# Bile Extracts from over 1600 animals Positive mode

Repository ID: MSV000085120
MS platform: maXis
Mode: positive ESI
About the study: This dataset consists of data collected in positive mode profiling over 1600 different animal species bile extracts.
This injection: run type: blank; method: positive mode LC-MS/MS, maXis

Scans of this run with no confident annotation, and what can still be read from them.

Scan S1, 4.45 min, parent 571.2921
491.334	100	C27H48NaO6+ (SO3 lost)
473.311	33
492.341	32
474.330	17
493.330	13
342.244	5
189.136	4
126.024	4
471.292	4
475.329	4	C25H47O8+ (C2HNaOS lost)
Interpretation: Best ion formula, uncertain: C27H48NaO9S+. Confidence 0.76.
Ranked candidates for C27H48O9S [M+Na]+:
- 5beta-scymnol sulfate, CC(CCC(O)C(CO)COS(=O)(=O)O)C1CCC2C3C(O)CC4CC(O)CCC4(C)C3CC(O)C12C: 16%
- CC(CCCC(O)(CO)COS(=O)(=O)O)C1CCC2C3C(O)CC4CC(O)CCC4(C)C3CC(O)C12C (in silico): 5%
- other: 79%

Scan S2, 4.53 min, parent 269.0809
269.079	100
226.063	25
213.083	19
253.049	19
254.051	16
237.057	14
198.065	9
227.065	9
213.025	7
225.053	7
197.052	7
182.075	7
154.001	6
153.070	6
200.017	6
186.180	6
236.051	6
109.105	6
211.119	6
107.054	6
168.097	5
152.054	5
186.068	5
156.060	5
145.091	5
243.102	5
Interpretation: C16H13O4+; most likely C16H12O4 as [M+H]+. No structure assigned.

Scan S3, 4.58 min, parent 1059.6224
494.293	100
495.295	29
512.304	21
530.313	10
496.291	9
513.304	7
156.034	4	C3H10NO4S+
Interpretation: Best ion formula, uncertain: C54H95N2O14S2+. Confidence 0.75.
Ranked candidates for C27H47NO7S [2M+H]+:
- CC(CCC(=O)NC(CO)CS(=O)(=O)O)C1CCC2C3CCC4CC(O)CCC4(C)C3CC(O)C12C: 11%
- CC(CCC(=O)NC(CO)CS(=O)(=O)O)C1CCC2C3C(O)CC4CC(O)CCC4(C)C3CCC12C (in silico): 10%
- CC(CCC(=O)N(C)CCS(=O)(=O)O)C1CCC2C3C(O)C(O)C4CC(O)CCC4(C)C3CCC12C: 6%
- CC(CCC(=O)NCC(O)CS(=O)(=O)O)C1CCC2C3C(O)CC4CC(O)CCC4(C)C3CCC12C (in silico): 4%
- other: 69%

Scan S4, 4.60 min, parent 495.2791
415.318	100	C27H43O3+ (SO3 lost)
161.134	59
229.157	50	C16H21O+
159.117	49	C12H15+
271.203	39	C19H27O+
211.149	36
397.308	35	C27H41O2+ (H2O4S lost)
173.132	33	C13H17+
305.249	32
156.030	31
147.116	29	C11H15+
416.330	28
201.163	27	C15H21+
231.177	27	C13H27OS+
133.104	26	C7H17S+
149.131	24	C11H17+
145.102	24
305.232	22
187.147	20	C14H19+
243.174	20	C17H23O+
189.168	20	C11H25S+
203.143	19	C14H19O+
269.183	19
213.166	18
163.113	18	C11H15O+
185.135	18	C11H21S+
119.085	17	C9H11+
95.089	16
Interpretation: Best ion formula, uncertain: C27H43O6S+. This scan alone may not settle the call. Confidence 0.59.

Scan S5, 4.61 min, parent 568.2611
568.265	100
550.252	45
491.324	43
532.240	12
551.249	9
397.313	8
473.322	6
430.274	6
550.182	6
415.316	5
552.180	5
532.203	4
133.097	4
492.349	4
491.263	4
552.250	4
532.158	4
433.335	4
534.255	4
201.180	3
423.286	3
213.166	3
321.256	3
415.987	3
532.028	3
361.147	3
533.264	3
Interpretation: Mass differences fit H2O to 550.252, 2 H2O to 532.240.

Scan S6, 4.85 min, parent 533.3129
417.335	100	C24H49O3S+ (C3O5 lost)
399.326	92	C24H47O2S+ (C3H2O6 lost)
381.314	46	C24H45OS+ (C3H4O7 lost)
400.326	28
418.332	25
382.321	11
497.289	11	C27H45O6S+ (2 H2O lost)
419.339	11
479.282	8	C27H43O5S+ (3 H2O lost)
363.306	8
291.235	8	C16H35O2S+
253.193	8	C19H25+
159.114	7
145.100	6	C11H13+
119.087	5	C9H11+
213.165	5
201.168	5	C12H25S+
480.284	5
401.335	5
255.201	5
292.237	5
156.033	5
107.086	4	C8H11+
383.325	4
227.178	4	C17H23+
Interpretation: Tentatively CC(CCCC(CO)CO)C1CCC2C3C(O)CC4CC(OS(=O)(=O)O)CCC4(C)C3CC(O)C12C or a related isomer (C27H48O8S, [M+H]+). Class: Steroids and steroid derivatives. Confidence 0.52.
Ranked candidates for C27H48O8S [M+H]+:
- 5b-Cyprinol sulfate, CC(CCCC(CO)COS(=O)(=O)O)C1CCC2C3C(O)CC4CC(O)CCC4(C)C3CC(O)C12C: 25%
- CC(CCCC(CO)CO)C1CCC2C3C(O)CC4CC(OS(=O)(=O)O)CCC4(C)C3CC(O)C12C: 9%
- CC(CO)C(CCC(C)C1CCC2C3C(O)CC4CC(O)CCC4(C)C3CC(O)C12C)OS(=O)(=O)O (in silico): 3%
- other: 63%

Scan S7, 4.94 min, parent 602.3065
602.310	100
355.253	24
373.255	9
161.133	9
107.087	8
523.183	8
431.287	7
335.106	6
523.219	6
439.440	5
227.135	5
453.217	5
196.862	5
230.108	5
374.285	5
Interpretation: Low-mass fragments fit 161.133 C12H17+, 107.087 C8H11+.

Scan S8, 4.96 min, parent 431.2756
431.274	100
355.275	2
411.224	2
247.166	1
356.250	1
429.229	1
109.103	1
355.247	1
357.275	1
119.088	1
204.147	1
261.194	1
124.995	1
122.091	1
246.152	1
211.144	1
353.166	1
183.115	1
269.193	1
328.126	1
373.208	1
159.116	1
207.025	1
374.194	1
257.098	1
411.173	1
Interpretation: The ion is C24H40NaO5+. This scan alone may not settle the call.

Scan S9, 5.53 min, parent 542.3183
184.073	100	C5H15NO4P+
104.105	28	C5H14NO+
124.994	15
185.077	7
542.312	5
261.081	5
135.028	5
223.076	5	C15H11O2+
119.087	4	C9H11+
Interpretation: Likely the lipid LPC 20:5 (C28H48NO7P, [M+H]+). Confidence 0.80.

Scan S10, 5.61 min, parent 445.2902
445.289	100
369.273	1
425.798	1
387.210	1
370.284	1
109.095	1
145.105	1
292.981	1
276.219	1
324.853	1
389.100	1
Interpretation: Best ion formula, uncertain: C25H42NaO5+. This scan alone may not settle the call.

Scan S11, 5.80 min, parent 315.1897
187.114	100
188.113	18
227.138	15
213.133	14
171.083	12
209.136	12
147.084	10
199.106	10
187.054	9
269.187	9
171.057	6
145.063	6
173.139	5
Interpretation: Best ion formula, uncertain: C18H28NaO3+. This ion alone may not settle the call. Much of the strong signal is not assigned to this ion.

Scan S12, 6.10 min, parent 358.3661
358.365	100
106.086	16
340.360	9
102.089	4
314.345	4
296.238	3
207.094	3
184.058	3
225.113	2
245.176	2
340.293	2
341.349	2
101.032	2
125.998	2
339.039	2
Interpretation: Best ion formula, uncertain: C22H48NO2+.

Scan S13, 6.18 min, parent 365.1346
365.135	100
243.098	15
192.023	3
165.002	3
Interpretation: Best ion formula, uncertain: C20H22NaO5+. Confidence 0.84.

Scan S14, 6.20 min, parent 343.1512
105.033	100	C7H5O+
163.073	33	C10H11O2+ (C10H12O3 lost)
104.997	14
163.047	9
164.073	4
270.988	4
95.084	4	C7H11+
Interpretation: C20H23O5+; most likely C20H22O5 as [M+H]+. No structure assigned. Class: Benzene and substituted derivatives. Confidence 0.70.
Ranked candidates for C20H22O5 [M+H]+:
- Di(propylene glycol) dibenzoate, CC(COCC(C)OC(=O)c1ccccc1)OC(=O)c1ccccc1: 30%
- 3-(3-benzoyloxypropoxy)propyl benzoate, O=C(OCCCOCCCOC(=O)c1ccccc1)c1ccccc1: 11%
- 2-(2-benzoyloxypropoxy)propyl benzoate, CC(COC(=O)c1ccccc1)OCC(C)OC(=O)c1ccccc1: 10%
- 2-(1-benzoyloxypropan-2-yloxy)propyl benzoate, CC(COC(=O)c1ccccc1)OC(C)COC(=O)c1ccccc1: 5%
- other: 44%

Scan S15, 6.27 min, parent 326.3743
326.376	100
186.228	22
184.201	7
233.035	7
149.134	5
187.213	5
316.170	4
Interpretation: The ion is C22H48N+. This scan alone may not settle the call.

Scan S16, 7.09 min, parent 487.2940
319.109	100	C17H20O4P+ (C12H24 lost)
375.169	78	C21H28O4P+ (C8H16 lost)
263.041	53
431.241	14
376.161	12
320.107	11
375.096	10
432.236	9
485.119	8
281.040	7
242.996	6
393.159	6
262.982	6
375.044	5
Interpretation: [M+H]+ of C29H43O4P; best candidate, uncertain: CC(C)(C)c1cc2c(c(C(C)(C)C)c1)OP(=O)(O)Oc1c(cc(C(C)(C)C)cc1C(C)(C)C)C2. This scan alone may not settle the call. Confidence 0.52.
Ranked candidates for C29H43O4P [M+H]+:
- CC(C)(C)c1cc2c(c(C(C)(C)C)c1)OP(=O)(O)Oc1c(cc(C(C)(C)C)cc1C(C)(C)C)C2: 52%
- other: 48%

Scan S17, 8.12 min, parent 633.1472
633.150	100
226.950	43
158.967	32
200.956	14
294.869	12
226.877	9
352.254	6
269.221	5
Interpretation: Reads as siloxane background ion. This scan alone may not settle the call. Confidence 0.93.

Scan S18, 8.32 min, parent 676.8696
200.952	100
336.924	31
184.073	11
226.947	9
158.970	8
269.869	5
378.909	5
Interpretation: Reads as inorganic or metal-containing ion. Confidence 0.80.

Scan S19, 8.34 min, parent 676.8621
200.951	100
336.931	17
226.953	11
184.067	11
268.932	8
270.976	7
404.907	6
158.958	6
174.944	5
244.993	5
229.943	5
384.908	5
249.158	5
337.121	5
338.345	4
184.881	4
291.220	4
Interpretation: Reads as inorganic or metal-containing ion. This scan alone may not settle the call. Confidence 0.72.
